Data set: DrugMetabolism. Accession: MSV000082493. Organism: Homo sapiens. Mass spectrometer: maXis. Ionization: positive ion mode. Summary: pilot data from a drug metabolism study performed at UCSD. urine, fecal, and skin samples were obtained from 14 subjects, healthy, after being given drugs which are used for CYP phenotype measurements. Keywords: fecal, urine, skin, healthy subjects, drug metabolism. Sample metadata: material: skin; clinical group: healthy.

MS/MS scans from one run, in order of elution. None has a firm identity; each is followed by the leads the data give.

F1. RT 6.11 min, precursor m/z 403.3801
w (≤ 10 %) at m/z 99.1144 134.0860 141.1619 [C10H21+] 401.3361.
m (10–30 %) at m/z 85.0977 163.0757 403.3750 [C24H51O4+ (precursor)].
s (30–70 %) at m/z 89.0559 133.0856.
vs (> 70 %) at m/z 151.0948 [C6H15O4+].
Interpretation: Tentative composition C24H51O4+. A better scan would help confirm this.
Structure candidates for C24H50O4 [M+H]+, most likely first: 2-[2-(2-octadecoxyethoxy)ethoxy]ethanol, CCCCCCCCCCCCCCCCCCOCCOCCOCCO: 0.24 | other: 0.76

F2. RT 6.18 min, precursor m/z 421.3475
w (≤ 10 %) at m/z 403.3336 [C30H43+ loss of H2O].
m (10–30 %) at m/z 85.0974 127.1469 [C9H19+] 180.9885 191.1789 [C14H23+] 218.1624 231.1782.
s (30–70 %) at m/z 149.0202.
vs (> 70 %) at m/z 217.1574 [C15H21O+] 421.3490 [C30H45O+ (precursor)].
Interpretation: Tentative composition C30H45O+. A better scan would help confirm this.
Structure candidates for C30H46O2 [M+H-H2O]+, most likely first: CC(C)C1C(O)CC2(C)CCC3(C)C(=CCC4C5(C)C=CC(=O)C(C)(C)C5CCC43C)C12: 0.10 | other: 0.90

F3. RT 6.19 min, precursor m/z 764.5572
s (30–70 %) at m/z 108.0828 115.0723 137.1052 166.1269 204.1538 262.1964 291.2164 [C15H31O5+].
vs (> 70 %) at m/z 117.0888 [C6H13O2+] 175.1321 [C9H19O3+] 233.1745 [C12H25O4+].
Interpretation: A weak lead: HexCer 36:2;O3, C42H79NO9, [M+Na]+. This ion alone may not settle the call.

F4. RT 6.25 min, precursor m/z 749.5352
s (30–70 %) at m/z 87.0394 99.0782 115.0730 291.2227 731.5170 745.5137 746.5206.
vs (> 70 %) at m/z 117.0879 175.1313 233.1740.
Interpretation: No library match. No confident formula. Neutral losses: H2O to 731.5170.

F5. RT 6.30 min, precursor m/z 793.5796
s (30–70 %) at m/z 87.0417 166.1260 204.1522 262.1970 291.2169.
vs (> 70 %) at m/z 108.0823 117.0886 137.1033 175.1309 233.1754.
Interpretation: Tentative composition C44H83NaO8P+. This ion alone may not settle the call.

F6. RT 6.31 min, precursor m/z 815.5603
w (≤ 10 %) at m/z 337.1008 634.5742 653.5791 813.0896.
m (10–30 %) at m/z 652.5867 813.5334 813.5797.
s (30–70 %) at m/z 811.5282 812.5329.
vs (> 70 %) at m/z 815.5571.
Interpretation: Tentative composition C46H81NaO8P+. This ion alone may not settle the call.

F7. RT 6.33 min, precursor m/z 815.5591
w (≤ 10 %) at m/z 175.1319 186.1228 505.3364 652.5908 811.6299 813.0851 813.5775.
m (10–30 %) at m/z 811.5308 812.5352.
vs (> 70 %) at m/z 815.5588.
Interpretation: Tentative composition C46H81NaO8P+. This ion alone may not settle the call.

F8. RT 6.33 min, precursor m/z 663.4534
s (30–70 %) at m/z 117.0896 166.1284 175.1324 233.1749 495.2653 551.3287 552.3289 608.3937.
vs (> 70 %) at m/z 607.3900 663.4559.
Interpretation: Composition C42H64O4P+; not identified further. A better scan would help confirm this.

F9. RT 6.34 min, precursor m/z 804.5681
s (30–70 %) at m/z 233.1748 273.1887 447.2948 [C22H44N2O5P+] 621.4200 [C36H62O6P+].
vs (> 70 %) at m/z 117.0884 175.1321 [C9H19O3+] 186.1226 [C8H16N3O2+] 215.1462 244.1657 [C11H22N3O3+] 302.2104 [C19H28NO2+].
Interpretation: Tentative composition C45H79N3O7P+. This ion alone may not settle the call.

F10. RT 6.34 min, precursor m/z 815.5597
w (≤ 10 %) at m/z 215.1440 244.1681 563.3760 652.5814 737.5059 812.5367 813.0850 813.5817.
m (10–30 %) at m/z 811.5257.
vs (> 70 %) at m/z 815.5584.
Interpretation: Tentative composition C46H81NaO8P+. This ion alone may not settle the call.

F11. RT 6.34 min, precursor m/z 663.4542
m (10–30 %) at m/z 108.0826 496.2742 552.3384.
s (30–70 %) at m/z 117.0900 175.1327 495.2654 [C30H40O4P+] 608.3958.
vs (> 70 %) at m/z 551.3324 607.3918 [C38H56O4P+ loss of C4H8] 663.4548 [C42H64O4P+ (precursor)].
Interpretation: [M+H]+ of C42H63O4P; best candidate, uncertain: Tris(2,4-di-tert-butylphenyl)phosphate, CC(C)(C)c1ccc(OP(=O)(Oc2ccc(C(C)(C)C)cc2C(C)(C)C)Oc2ccc(C(C)(C)C)cc2C(C)(C)C)c(C(C)(C)C)c1. Class: Organic phosphoric acids and derivatives.
Structure candidates for C42H63O4P [M+H]+, most likely first: Tris(2,4-di-tert-butylphenyl)phosphate, CC(C)(C)c1ccc(OP(=O)(Oc2ccc(C(C)(C)C)cc2C(C)(C)C)Oc2ccc(C(C)(C)C)cc2C(C)(C)C)c(C(C)(C)C)c1: 0.60 | tris(2,6-ditert-butylphenyl) phosphate, CC(C)(C)c1cccc(C(C)(C)C)c1OP(=O)(Oc1c(C(C)(C)C)cccc1C(C)(C)C)Oc1c(C(C)(C)C)cccc1C(C)(C)C: 0.06 | other: 0.34

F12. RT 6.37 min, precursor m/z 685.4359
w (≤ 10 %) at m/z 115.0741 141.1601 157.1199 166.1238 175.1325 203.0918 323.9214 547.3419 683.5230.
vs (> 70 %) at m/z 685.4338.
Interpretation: Composition C42H63NaO4P+; not identified further. This ion alone may not settle the call.

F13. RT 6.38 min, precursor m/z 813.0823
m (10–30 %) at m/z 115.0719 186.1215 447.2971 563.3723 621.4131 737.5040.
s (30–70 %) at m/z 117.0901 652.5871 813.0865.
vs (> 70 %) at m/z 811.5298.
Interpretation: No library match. No confident formula.

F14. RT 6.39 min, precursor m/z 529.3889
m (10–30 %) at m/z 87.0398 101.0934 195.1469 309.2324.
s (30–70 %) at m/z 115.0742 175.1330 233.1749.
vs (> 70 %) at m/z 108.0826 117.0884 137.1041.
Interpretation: Tentative composition C33H53O5+. This ion alone may not settle the call. Some main peaks are unassigned, so the spectrum may be mixed.

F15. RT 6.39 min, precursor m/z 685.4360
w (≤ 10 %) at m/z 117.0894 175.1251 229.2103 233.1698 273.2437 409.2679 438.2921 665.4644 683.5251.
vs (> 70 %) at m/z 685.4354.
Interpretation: Composition C42H63NaO4P+; not identified further. This ion alone may not settle the call.

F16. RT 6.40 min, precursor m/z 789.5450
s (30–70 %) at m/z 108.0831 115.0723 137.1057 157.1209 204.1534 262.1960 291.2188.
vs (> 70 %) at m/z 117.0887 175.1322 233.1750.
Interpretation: Tentative composition C46H78O8P+. This ion alone may not settle the call. Some main peaks are unassigned, so the spectrum may be mixed.

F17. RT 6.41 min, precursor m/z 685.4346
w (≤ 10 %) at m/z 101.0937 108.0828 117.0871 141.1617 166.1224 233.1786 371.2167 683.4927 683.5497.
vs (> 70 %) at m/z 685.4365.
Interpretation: Composition C42H63NaO4P+; not identified further. This ion alone may not settle the call.

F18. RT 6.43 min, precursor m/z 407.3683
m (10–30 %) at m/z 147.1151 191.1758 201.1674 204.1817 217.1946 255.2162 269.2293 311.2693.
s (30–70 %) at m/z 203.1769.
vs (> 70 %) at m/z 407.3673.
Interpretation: Tentative composition C30H47+. A better scan would help confirm this.

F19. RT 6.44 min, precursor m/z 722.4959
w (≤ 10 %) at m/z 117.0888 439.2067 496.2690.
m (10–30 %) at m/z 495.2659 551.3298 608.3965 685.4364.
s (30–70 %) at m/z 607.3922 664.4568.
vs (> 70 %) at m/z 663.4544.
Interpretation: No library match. Candidate ion formulas, none certain: C37H73NO10P+, score 0.25.

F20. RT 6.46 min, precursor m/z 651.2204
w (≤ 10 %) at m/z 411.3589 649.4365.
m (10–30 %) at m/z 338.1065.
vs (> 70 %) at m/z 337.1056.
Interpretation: Tentative composition C36H36NaO10+.

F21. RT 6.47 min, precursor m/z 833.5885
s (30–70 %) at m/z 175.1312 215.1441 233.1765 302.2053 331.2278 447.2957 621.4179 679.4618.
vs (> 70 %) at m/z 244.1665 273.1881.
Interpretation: Tentative composition C48H83NO8P+. The selected precursor is its M+1 isotope peak.

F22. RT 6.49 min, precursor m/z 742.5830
m (10–30 %) at m/z 117.0898 [C6H13O2+] 175.1338 [C9H19O3+] 545.5255 [C37H69O2+] 563.5182 [C40H67O+] 726.5833.
s (30–70 %) at m/z 544.5072 [C36H66NO2+] 725.5693.
vs (> 70 %) at m/z 262.2546 562.5219 [C36H68NO3+] 724.5699 [C42H78NO8+ loss of H2O].
Interpretation: Composition C42H80NO9+; not identified further. Class: Sphingolipids.

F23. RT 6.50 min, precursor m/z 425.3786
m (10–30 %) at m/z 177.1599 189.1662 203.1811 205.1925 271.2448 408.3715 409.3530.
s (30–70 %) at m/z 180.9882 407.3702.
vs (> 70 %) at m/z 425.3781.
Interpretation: Tentative composition C30H49O+.

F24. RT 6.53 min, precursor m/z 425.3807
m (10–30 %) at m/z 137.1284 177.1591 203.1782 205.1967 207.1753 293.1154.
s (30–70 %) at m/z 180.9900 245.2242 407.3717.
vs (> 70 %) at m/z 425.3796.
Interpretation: Composition C30H49O+; not identified further. A better scan would help confirm this.

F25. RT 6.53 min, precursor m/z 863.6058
s (30–70 %) at m/z 117.0893 [C6H13O2+] 244.1635 273.1852 [C18H25O2+] 302.2056 331.2289 360.2516 389.2529 505.3401 [C26H49O9+] 621.4191.
vs (> 70 %) at m/z 175.1311 [C9H19O3+].
Interpretation: Tentative composition C44H88NaO14+. This ion alone may not settle the call.

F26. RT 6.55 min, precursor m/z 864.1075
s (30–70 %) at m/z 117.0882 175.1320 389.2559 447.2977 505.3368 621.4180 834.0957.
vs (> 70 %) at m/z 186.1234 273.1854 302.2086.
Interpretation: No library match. No confident formula. Neutral losses: CH2O to 834.0957.

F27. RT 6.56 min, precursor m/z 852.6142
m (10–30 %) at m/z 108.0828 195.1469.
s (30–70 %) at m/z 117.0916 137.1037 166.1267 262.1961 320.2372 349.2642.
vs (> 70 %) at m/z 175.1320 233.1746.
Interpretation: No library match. No confident formula.

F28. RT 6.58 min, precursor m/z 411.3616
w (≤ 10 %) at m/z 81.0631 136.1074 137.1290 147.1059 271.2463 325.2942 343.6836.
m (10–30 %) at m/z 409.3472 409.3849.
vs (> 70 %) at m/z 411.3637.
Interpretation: Tentative composition C29H47O+. A better scan would help confirm this.

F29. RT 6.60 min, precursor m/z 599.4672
w (≤ 10 %) at m/z 283.2592 [C18H35O2+] 413.3719 459.2678.
m (10–30 %) at m/z 317.1786 597.4676.
s (30–70 %) at m/z 412.3668.
vs (> 70 %) at m/z 411.3625 [C29H47O+].
Interpretation: Tentative composition C38H63O5+. A better scan would help confirm this.
Structure candidates for C38H62O5 [M+H]+, most likely first: CCC(CCC(C)C1CCC2C3C(=O)C=C4CC(OC(=O)CCCCCCCC(=O)O)CCC4(C)C3CCC12C)C(C)C (in silico): 0.10 | other: 0.90

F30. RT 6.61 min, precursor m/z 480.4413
w (≤ 10 %) at m/z 227.0283 228.2263 245.2309 272.2641 273.2667 299.3053.
m (10–30 %) at m/z 227.2188 254.2473 [C16H32NO+].
vs (> 70 %) at m/z 226.2160 [C14H28NO+] 244.2256 [C14H30NO2+].
Interpretation: Tentative composition C30H58NO3+. A better scan would help confirm this.
